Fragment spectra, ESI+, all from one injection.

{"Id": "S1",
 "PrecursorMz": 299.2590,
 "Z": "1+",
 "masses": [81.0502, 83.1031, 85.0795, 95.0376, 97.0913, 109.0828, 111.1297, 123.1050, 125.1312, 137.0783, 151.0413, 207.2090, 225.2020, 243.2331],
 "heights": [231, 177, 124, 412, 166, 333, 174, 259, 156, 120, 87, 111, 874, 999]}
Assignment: Ion formula probably C18H35O3+. Some main peaks are unassigned, so the spectrum may be mixed. Observed at 1372 s.

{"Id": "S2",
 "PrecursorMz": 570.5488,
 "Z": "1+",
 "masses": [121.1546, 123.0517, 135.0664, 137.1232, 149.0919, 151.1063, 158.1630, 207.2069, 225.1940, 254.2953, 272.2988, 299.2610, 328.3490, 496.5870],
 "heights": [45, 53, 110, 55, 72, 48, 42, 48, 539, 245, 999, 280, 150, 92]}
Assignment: Ion formula probably C35H72NO4+. A better scan would help confirm this. Some main peaks are unassigned, so the spectrum may be mixed. Observed at 1370 s.

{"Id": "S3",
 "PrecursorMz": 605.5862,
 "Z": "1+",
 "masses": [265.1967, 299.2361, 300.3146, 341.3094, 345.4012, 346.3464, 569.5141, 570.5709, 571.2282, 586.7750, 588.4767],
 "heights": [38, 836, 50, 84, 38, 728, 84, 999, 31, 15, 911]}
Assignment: Reads as inorganic or metal-containing ion. A better scan would help confirm this. Estimated probability 0.78. Observed at 1369 s.

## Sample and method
Sample origin: Homo sapiens
Acquired on: LTQ Orbitrap Velos
Strain: HEK293T
Treatment: viral protein NSP2 plasmid
Time: 48 h
Material: cells
Project: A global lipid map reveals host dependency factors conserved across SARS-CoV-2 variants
